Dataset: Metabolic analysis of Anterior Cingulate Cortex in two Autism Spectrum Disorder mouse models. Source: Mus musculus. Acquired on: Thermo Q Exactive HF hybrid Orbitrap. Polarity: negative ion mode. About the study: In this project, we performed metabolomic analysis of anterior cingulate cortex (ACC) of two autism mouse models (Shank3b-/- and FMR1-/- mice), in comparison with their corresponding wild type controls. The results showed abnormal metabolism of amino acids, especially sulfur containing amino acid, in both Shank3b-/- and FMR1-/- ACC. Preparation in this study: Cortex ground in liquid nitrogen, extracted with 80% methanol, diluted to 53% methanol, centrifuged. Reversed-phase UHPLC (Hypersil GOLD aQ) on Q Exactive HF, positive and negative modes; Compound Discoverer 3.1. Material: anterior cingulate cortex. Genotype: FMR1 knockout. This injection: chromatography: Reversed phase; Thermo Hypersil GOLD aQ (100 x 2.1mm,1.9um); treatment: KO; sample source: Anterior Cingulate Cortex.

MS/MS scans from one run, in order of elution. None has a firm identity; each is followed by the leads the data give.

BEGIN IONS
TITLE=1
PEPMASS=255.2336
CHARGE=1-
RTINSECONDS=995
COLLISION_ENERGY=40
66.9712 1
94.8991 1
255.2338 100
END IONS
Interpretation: Tentative composition C16H31O2-. This scan alone may not settle the call.

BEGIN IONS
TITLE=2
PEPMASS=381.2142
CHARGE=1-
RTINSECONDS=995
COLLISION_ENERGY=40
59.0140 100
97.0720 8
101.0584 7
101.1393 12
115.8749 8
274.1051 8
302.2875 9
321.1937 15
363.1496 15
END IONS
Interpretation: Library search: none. Tentative formulas, best first: C17H33O9- (score 0.75, explains 39%). Assuming C17H33O9-: fragment formulas: 321.1937 C15H29O7-, 59.0140 C2H3O2-. Losses from the precursor: C2H4O2 to 321.1937.

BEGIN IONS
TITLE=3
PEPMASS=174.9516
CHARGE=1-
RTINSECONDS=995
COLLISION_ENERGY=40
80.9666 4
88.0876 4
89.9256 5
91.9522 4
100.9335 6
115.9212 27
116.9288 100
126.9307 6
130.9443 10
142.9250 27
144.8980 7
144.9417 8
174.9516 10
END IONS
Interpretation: Reads as inorganic or metal-containing ion. (p = 0.80) The spectrum may be mixed.

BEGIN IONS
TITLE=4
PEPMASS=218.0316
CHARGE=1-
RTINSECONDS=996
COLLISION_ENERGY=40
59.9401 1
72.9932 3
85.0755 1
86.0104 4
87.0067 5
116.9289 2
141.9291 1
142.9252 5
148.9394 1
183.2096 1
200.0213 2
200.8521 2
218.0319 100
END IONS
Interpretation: Reads as inorganic or metal-containing ion. This scan alone may not settle the call. (p = 0.78)

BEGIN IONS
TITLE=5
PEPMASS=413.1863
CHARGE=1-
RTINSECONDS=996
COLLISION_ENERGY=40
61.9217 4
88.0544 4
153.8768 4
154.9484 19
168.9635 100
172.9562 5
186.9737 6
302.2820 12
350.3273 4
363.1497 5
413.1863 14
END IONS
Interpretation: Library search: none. Tentative formulas, best first: C17H33O9S- (score 0.12, explains 38%).

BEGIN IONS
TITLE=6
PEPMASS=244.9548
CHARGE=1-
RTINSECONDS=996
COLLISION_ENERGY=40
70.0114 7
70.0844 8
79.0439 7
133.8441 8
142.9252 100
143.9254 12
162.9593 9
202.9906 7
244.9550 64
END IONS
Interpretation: Reads as inorganic or metal-containing ion. This scan alone may not settle the call. (p = 0.78)

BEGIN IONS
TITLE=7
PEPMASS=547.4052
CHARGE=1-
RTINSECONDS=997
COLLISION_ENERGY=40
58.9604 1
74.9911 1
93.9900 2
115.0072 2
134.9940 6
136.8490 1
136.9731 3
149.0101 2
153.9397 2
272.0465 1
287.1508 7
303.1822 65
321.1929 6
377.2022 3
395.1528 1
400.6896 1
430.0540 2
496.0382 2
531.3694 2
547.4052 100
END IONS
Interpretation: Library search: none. Tentative formulas, best first: C30H59O6S- (score 0.32, explains 45%).

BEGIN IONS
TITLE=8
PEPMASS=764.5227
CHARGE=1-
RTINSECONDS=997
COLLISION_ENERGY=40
227.2020 21 C14H27O2-
246.2381 13
255.2353 28
274.8813 50
281.2492 56 C18H33O2-
302.2776 24
303.2335 100 C20H31O2-
414.2541 16 C22H39O5P-•
478.2982 17
529.9684 17
END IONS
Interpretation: Likely formula C43H76NO8P ([M-H]-, ion C43H75NO8P-). Class: Glycerophospholipids. (p = 0.78)

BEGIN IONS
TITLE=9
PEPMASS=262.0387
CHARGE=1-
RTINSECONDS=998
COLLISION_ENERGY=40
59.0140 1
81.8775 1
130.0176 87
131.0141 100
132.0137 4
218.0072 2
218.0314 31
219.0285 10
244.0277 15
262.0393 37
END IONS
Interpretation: Reads as metal adduct ion. (p = 0.60)

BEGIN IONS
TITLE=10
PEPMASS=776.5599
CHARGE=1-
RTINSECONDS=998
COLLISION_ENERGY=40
60.9370 28
94.8625 28
302.3071 100 C18H40NO2-
331.2657 99 C22H35O2-
624.1002 36
END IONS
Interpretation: Tentatively the lipid PE O-40:6 (C45H80NO7P, [M-H]-). This scan alone may not settle the call. (p = 0.67)

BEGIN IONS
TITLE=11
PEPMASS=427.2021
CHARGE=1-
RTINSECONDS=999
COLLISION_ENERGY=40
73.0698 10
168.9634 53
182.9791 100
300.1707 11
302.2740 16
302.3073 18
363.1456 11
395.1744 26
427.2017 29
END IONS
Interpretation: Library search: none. Tentative formulas, best first: C18H35O9S- (score 0.14, explains 56%).

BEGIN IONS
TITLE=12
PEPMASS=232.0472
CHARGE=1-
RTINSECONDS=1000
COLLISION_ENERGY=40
59.0141 37 C2H3O2- loss of C6H7NO5
101.0229 5
113.8890 5
142.9247 9
143.9248 6
232.0471 100 precursor
END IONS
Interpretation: Tentative composition C8H10NO7-. This scan alone may not settle the call. (p = 0.69).
Candidates for C8H11NO7 [M-H]-, with the chance of each: 2,3-diacetyloxy-4-amino-4-oxobutanoic acid, CC(=O)OC(C(N)=O)C(OC(C)=O)C(=O)O: 0.15; CC(=O)OC1COC2C(O[N+](=O)[O-])COC12: 0.03; none of these: 0.82

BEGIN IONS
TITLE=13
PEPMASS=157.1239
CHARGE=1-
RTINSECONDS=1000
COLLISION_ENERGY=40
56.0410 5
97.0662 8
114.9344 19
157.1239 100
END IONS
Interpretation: The ion is C9H17O2-.

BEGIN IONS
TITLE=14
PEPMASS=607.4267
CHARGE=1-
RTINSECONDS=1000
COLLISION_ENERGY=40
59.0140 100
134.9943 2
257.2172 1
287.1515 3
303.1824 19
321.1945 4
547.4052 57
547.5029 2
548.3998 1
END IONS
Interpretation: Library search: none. Formula: undetermined. Losses from the precursor: C2H4O2 to 547.4052.

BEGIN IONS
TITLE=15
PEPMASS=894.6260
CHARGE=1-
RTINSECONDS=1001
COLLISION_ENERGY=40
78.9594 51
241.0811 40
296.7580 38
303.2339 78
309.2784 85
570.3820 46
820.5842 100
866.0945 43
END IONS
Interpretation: The ion is C50H89NO10P-.
